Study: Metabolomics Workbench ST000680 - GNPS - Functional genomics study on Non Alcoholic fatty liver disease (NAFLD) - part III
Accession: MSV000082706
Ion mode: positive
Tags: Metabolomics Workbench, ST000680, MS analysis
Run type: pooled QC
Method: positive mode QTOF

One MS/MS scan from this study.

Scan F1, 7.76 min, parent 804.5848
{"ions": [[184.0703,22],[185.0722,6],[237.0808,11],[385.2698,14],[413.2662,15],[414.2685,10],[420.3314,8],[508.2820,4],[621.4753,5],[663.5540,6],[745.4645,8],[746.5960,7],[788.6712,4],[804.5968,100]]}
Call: Ion formula probably C47H83NO7P+. This scan alone may not settle the call.
